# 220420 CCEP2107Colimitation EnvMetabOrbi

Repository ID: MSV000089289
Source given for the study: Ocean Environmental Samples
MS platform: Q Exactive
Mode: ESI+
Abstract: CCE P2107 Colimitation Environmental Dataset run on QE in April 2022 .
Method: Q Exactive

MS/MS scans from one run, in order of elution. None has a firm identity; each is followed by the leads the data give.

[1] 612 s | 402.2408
331.2273 54
283.2634 100 C18H35O2+
219.1380 52 C14H19O2+
187.1119 57 C13H15O+
183.1168 29 C14H15+
169.1013 49 C13H13+
159.1169 36 C12H15+
149.0962 43 C10H13O+
145.1014 61 C11H13+
131.0857 33 C10H11+
121.1013 30 C9H13+
119.0857 39 C9H11+
107.0857 30 C8H11+
105.0700 31 C8H9+
97.0649 79 C6H9O+
93.0700 37 C7H9+
91.0543 29 C7H7+
81.0701 30 C6H9+
What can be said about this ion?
Tentative composition C21H37ClNO4+.

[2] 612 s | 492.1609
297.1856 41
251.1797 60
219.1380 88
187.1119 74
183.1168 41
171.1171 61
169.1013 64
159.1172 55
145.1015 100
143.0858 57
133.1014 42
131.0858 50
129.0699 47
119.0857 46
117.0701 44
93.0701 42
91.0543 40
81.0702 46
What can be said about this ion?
By mass alone: 171.1171 C13H15+, 169.1013 C13H13+, 159.1172 C12H15+, 145.1015 C11H13+, 143.0858 C11H11+, 133.1014 C10H13+, 131.0858 C10H11+, 129.0699 C10H9+, 119.0857 C9H11+, 117.0701 C9H9+, 93.0701 C7H9+, 91.0543 C7H7+, 81.0702 C6H9+. Possible markers: 91.0543 (benzyl or tropylium). Formula: undetermined. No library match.

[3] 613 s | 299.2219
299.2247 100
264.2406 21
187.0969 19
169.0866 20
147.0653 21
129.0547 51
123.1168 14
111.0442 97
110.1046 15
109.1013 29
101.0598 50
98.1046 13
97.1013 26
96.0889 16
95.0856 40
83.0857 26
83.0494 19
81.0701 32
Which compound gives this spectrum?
By mass alone: 147.0653 C6H11O4+, 129.0547 C6H9O3+, 123.1168 C9H15+, 111.0442 C6H7O2+, 109.1013 C8H13+, 101.0598 C5H9O2+, 97.1013 C7H13+, 95.0856 C7H11+, 83.0857 C6H11+, 83.0494 C5H7O+, 81.0701 C6H9+. Candidate ion formulas, none certain: C17H31O4+, score 0.47. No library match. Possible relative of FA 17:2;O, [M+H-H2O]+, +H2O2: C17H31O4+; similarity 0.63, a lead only.

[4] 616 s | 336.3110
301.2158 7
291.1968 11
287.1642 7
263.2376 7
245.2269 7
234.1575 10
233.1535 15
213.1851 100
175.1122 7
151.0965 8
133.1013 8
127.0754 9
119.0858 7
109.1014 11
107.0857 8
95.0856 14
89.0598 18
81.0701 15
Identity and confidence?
Tentative composition C18H42NO4+. Much of the strong signal is not assigned to this ion.

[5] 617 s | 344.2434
312.1641 42
300.2619 99
299.2793 100
295.2236 29
284.2018 48
277.2163 39
269.1176 53
231.2113 31 C17H27+
135.1169 49 C10H15+
121.1014 38 C9H13+
119.0854 30 C9H11+
109.1015 48 C8H13+
107.0857 30 C8H11+
97.1015 32 C7H13+
95.0857 62 C7H11+
93.0701 29 C7H9+
83.0857 28 C6H11+
81.0701 66 C6H9+
Best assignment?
Ion formula C18H34NO5+; adduct and structure open. This ion alone may not settle the call.

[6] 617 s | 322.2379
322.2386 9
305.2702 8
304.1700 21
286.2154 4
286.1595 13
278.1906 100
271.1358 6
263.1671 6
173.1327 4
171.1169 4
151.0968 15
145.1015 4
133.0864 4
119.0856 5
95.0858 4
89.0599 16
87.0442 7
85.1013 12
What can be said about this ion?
Ion C19H32NO3+, likely [M+NH4]+ of C19H28O3; structure open. Much of the strong signal is not assigned to this ion.

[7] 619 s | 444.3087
399.2508 36 C18H40O7P+ (loss of C2H7N)
299.1618 70 C12H28O6P+
243.0993 2
225.0887 3
199.0730 100 C6H16O5P+
143.0104 14 C2H8O5P+
124.9998 5 C2H6O4P+
101.0961 22 C6H13O+
98.9842 13 H4O4P+
83.0857 20 C6H11+
Identity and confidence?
Ion C20H47NO7P+, likely [M+NH4]+ of C20H43O7P; structure open.
Possible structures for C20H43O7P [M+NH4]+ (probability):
  0.10 CCCCCCOCCOP(=O)(OCCOCCCC)OCCOCCCC (in silico)
  0.90 other

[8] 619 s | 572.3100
329.2688 35 C19H37O4+
311.2584 96 C19H35O3+
255.2321 23 C16H31O2+
237.2216 100 C16H29O+
219.2111 67 C16H27+
163.1485 10 C12H19+
149.1327 20 C11H17+
137.1326 10 C10H17+
135.1169 38 C10H15+
123.1169 17 C9H15+
121.1013 43 C9H13+
109.1014 17 C8H13+
107.0856 14 C8H11+
97.1013 17 C7H13+
95.0856 22 C7H11+
93.0699 10 C7H9+
83.0858 18 C6H11+
81.0701 31 C6H9+
Identity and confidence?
Probably SQMG 16:1, C25H46O11S, as [M+NH4]+.

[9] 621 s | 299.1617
299.1637 65 C17H24NaO3+ precursor
264.2404 38
253.1951 54
246.2299 34
229.1223 39 C15H17O2+ (loss of C2H7NaO)
199.0732 100 C11H12NaO2+
169.1013 31 C13H13+
157.1015 31 C12H13+
133.1013 35 C10H13+
129.0699 34 C10H9+
119.0856 38 C9H11+
109.1013 34 C8H13+
107.0856 32 C8H11+
101.0963 41 C6H13O+
97.1013 32 C7H13+
95.0856 57 C7H11+
83.0858 70 C6H11+
81.0701 61 C6H9+
What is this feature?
Tentative composition C17H24NaO3+. A better scan would help confirm this.

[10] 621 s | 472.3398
455.0042 24
399.2510 10 C23H36NaO4+ (loss of C4H11N)
299.1624 18 C17H24NaO3+
199.0731 23 C11H12NaO2+
183.1016 9 C10H15O3+
145.1014 6 C11H13+
137.0963 100 C9H13O+
135.0804 7 C9H11O+
122.0727 6
121.1014 7 C9H13+
119.0857 8 C9H11+
109.1013 13 C8H13+
107.0854 7 C8H11+
105.0700 5 C8H9+
95.0857 10 C7H11+
93.0700 6 C7H9+
83.0857 5 C6H11+
81.0702 7 C6H9+
Which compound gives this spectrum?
Tentative composition C27H47NNaO4+. This ion alone may not settle the call.

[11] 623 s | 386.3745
341.3167 46 C20H41N2O2+ (loss of C2H7N)
313.3217 100 C19H41N2O+ (loss of C3H7NO)
311.2949 32 C20H39O2+ (loss of C2H9N3)
212.1647 91 C12H22NO2+
184.1698 3
172.1698 32 C10H22NO+
170.1542 30 C10H20NO+
142.1592 26 C9H20N+
120.1020 6 C5H14NO2+
102.0915 57 C5H12NO+
Annotation?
Tentative composition C22H48N3O2+.

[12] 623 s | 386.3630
386.3633 39 C23H48NO3+ precursor
341.3166 46
313.3216 100
311.2948 31 C20H39O2+ (loss of C3H9NO)
212.1647 89 C12H22NO2+
184.1697 3
172.1697 31 C10H22NO+
170.1541 29 C10H20NO+
142.1592 27 C9H20N+
120.1020 5 C5H14NO2+
102.0915 57 C5H12NO+
Best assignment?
Ion formula C23H48NO3+; adduct and structure open.
Possible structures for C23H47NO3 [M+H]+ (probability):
  0.11 2-[2-hydroxyethyl(methyl)amino]ethyl octadecanoate, CCCCCCCCCCCCCCCCCC(=O)OCCN(C)CCO
  0.89 other

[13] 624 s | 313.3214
313.3216 35 C19H41N2O+ precursor
281.1849 3
211.1695 3
175.1483 2
172.1698 22 C10H22NO+
171.1173 3
149.0236 46
142.1592 16 C9H20N+
139.1119 4
133.1014 4 C10H13+
131.0857 3
121.1013 5 C9H13+
119.0856 3
109.1013 2
95.0856 4 C7H11+
93.0700 2
91.0544 100 C7H7+
81.0701 3
Which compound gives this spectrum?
Ion C19H41N2O+, likely [M+H]+ of C19H40N2O; structure open.
Possible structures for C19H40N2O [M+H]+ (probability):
  0.15 CCCCCCCCNCCC(=O)NCCCCCCCC (in silico)
  0.85 other

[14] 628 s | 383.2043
383.2047 100 C18H32NaO7+ precursor
327.1418 7 C14H24NaO7+ (loss of C4H8)
279.1961 8 C17H27O3+
161.0958 6 C11H13O+
159.1168 7 C12H15+
157.1008 6 C12H13+
139.1119 7 C9H15O+
135.0806 7 C9H11O+
133.1012 10 C10H13+
121.1014 13 C9H13+
119.0857 8 C9H11+
109.1013 19 C8H13+
109.0649 7 C7H9O+
107.0855 8 C8H11+
105.0697 8 C8H9+
95.0857 11 C7H11+
93.0701 9 C7H9+
81.0702 11 C6H9+
What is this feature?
[M+Na]+ of C18H32O7; a weak lead is Tributyl citrate, CCCCOC(=O)CC(O)(CC(=O)OCCCC)C(=O)OCCCC or something close to it. This ion alone may not settle the call.

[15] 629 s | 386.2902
341.3164 47
313.3214 100
271.1904 3
239.1642 3
217.1434 9 C11H21O4+
212.1646 88 C12H22NO2+
184.1695 3
172.1696 30 C10H22NO+
170.1540 28 C10H20NO+
143.1067 6 C8H15O2+
142.1591 25
139.1118 6 C9H15O+
121.1012 4 C9H13+
102.0914 3
What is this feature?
Tentative composition C21H40NO5+. A better scan would help confirm this.
